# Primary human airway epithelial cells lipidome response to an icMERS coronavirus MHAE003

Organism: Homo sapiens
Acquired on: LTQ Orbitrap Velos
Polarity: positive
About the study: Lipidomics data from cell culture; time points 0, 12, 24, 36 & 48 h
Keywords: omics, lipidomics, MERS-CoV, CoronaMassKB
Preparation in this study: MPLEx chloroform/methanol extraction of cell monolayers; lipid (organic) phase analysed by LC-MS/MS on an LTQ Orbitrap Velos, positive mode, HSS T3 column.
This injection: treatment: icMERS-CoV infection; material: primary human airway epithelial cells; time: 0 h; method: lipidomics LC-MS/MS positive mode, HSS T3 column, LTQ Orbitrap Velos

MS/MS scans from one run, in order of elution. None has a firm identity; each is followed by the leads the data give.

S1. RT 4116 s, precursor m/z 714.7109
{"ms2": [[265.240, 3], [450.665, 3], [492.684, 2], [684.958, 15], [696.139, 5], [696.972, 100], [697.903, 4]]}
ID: The ion is C48H92NO2+. A better scan would help confirm this. Much of the strong signal is not assigned to this ion.

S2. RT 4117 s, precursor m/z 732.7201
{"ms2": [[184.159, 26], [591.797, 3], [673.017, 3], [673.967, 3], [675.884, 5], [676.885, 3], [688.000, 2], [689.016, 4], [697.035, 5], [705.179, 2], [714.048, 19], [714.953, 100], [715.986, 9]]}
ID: Best ion formula, uncertain: C48H94NO3+. Another ion of the same compound would help confirm this. Much of the strong signal is not assigned to this ion.

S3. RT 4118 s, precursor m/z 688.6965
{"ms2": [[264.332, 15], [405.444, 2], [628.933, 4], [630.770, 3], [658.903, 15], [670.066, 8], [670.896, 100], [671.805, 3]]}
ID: Likely inorganic or metal-containing ion.

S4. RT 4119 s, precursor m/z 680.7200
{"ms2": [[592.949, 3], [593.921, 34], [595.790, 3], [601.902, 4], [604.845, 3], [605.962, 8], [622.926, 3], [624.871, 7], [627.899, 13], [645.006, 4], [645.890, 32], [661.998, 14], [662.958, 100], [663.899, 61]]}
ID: Likely inorganic or metal-containing ion.

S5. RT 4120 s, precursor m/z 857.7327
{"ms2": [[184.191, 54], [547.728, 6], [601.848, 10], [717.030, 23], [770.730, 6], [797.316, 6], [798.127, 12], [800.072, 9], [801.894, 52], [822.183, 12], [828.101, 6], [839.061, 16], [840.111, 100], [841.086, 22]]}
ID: Best ion formula, uncertain: C53H97N2O6+. Another ion of the same compound would help confirm this.

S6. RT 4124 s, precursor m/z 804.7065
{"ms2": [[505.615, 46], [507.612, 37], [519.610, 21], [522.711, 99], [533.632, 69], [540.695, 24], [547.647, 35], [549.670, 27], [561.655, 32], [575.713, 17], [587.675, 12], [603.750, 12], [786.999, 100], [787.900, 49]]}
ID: Best ion formula, uncertain: C50H94NO6+.

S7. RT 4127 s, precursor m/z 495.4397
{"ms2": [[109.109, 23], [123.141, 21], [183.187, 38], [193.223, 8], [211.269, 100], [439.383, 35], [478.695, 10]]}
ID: The ion is C31H59O4+. A better scan would help confirm this.

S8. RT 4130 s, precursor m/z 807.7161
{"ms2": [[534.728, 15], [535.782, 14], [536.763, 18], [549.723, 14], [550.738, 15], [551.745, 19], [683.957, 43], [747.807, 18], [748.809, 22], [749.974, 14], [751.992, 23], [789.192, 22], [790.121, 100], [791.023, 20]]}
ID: Best ion formula, uncertain: C49H95N2O6+. Another ion of the same compound would help confirm this.

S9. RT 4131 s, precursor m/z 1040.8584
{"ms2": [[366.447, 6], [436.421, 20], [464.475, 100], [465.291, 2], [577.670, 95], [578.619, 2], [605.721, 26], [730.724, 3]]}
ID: Best ion formula, uncertain: C68H114NO6+. A better scan would help confirm this.

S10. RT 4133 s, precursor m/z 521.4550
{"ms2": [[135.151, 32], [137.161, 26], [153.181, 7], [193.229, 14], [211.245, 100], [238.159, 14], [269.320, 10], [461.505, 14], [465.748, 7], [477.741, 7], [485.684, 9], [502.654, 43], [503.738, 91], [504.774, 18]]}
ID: The ion is C33H61O4+. A better scan would help confirm this.

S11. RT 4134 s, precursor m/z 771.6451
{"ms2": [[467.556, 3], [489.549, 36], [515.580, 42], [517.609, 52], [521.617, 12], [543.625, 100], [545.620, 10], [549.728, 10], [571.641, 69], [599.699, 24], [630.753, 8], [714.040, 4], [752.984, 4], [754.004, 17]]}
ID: The ion is C47H88NaO6+. A better scan would help confirm this.

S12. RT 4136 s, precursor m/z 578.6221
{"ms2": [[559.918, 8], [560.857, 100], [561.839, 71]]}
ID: Best ion formula, uncertain: C39H80NO+.

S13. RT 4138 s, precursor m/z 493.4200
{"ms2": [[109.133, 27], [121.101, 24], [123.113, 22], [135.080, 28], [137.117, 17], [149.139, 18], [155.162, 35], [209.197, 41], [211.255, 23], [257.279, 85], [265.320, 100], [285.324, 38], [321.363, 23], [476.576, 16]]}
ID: Low-mass fragments fit 149.139 C5H17N4O+, 121.101 C9H13+.

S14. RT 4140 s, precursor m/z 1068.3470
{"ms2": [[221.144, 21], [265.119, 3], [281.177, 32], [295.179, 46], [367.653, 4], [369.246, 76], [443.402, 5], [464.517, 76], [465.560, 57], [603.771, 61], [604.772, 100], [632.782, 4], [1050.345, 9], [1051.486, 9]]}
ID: Likely siloxane background ion. A better scan would help confirm this.

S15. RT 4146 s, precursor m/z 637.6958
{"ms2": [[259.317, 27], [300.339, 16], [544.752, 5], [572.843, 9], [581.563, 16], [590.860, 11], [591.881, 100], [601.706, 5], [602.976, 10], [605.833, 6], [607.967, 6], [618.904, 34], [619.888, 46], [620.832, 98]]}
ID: Likely inorganic or metal-containing ion.

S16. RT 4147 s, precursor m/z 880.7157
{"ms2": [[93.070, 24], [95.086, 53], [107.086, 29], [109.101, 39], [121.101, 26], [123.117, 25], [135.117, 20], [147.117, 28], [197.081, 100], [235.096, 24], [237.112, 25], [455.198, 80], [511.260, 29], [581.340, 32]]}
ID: Low-mass fragments fit 147.117 C11H15+, 135.117 C10H15+, 123.117 C9H15+, 121.101 C9H13+, 109.101 C8H13+, 107.086 C8H11+, 95.086 C7H11+, 93.070 C7H9+.

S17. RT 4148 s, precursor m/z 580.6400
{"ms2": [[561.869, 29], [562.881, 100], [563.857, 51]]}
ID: Likely inorganic or metal-containing ion.

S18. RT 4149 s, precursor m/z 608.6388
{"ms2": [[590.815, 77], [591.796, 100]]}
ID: Likely inorganic or metal-containing ion. A better scan would help confirm this.

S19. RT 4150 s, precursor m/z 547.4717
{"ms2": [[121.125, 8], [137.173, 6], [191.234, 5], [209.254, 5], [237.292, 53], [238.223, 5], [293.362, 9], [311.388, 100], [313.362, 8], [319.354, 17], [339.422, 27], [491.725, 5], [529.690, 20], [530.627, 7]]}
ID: The ion is C35H63O4+. A better scan would help confirm this.

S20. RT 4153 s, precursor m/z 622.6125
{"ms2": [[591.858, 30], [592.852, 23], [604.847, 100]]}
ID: Best ion formula, uncertain: C40H80NO3+.

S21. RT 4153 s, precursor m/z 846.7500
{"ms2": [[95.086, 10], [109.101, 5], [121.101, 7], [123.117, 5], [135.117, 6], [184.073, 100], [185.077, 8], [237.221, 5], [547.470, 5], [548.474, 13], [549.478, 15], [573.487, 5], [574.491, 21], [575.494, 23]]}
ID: Low-mass fragments fit 135.117 C10H15+, 121.101 C9H13+, 95.086 C7H11+.

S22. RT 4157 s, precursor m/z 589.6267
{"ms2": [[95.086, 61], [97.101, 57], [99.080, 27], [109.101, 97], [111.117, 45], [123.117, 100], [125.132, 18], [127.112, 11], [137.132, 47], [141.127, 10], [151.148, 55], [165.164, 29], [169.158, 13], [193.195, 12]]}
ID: Formula candidates: C41H81O+ (score 0.90, explains 100%). Top candidate: [M+H]+ of C41H80O. Assuming C41H81O+: assigned ions: 193.195 C14H25+, 169.158 C11H21O+, 165.164 C12H21+, 151.148 C11H19+, 141.127 C9H17O+, 137.132 C10H17+, 127.112 C8H15O+, 125.132 C9H17+, 123.117 C9H15+, 111.117 C8H15+, 109.101 C8H13+, 99.080 C6H11O+, 97.101 C7H13+, 95.086 C7H11+.

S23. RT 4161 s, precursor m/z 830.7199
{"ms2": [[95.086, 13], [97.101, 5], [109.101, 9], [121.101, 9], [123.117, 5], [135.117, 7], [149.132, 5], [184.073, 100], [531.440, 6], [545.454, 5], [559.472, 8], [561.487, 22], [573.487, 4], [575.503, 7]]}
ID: Low-mass fragments fit 135.117 C10H15+, 123.117 C9H15+, 121.101 C9H13+, 109.101 C8H13+, 95.086 C7H11+.

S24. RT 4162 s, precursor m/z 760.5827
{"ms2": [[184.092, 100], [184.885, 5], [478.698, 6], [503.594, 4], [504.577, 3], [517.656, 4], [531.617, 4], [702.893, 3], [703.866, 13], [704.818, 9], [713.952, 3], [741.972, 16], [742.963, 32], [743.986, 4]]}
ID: Best ion formula, uncertain: C42H83NO8P+. A better scan would help confirm this. Much of the strong signal is not assigned to this ion.

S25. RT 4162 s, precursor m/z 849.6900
{"ms2": [[93.070, 20, "C7H9+"], [95.086, 64, "C7H11+"], [97.101, 24, "C7H13+"], [109.101, 35, "C8H13+"], [121.101, 40, "C9H13+"], [123.117, 17, "C9H15+"], [135.117, 33, "C10H15+"], [149.132, 14, "C11H17+"], [237.221, 14, "C16H29O+"], [547.472, 41], [569.453, 21, "C35H62NaO4+"], [573.487, 43], [595.469, 28, "C37H64NaO4+"], [849.693, 100, "C53H94NaO6+ precursor"]]}
ID: Best ion formula, uncertain: C53H94NaO6+.

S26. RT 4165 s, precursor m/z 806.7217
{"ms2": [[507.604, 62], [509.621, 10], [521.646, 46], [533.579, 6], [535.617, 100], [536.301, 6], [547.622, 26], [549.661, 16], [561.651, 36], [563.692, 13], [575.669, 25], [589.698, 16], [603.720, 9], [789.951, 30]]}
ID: Best ion formula, uncertain: C50H96NO6+.

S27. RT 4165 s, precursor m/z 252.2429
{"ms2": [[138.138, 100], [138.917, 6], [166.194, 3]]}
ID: The ion is C15H30N3+. A better scan would help confirm this. Much of the strong signal is not assigned to this ion.

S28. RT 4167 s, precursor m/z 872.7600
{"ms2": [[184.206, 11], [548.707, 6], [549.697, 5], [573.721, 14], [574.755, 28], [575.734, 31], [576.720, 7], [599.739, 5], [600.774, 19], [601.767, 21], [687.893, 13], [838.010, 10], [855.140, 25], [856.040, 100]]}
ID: Best ion formula, uncertain: C55H100NO6+. The selected precursor is its M+2 isotope peak.

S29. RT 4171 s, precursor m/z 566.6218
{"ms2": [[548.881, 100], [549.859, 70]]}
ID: Likely inorganic or metal-containing ion. A better scan would help confirm this.
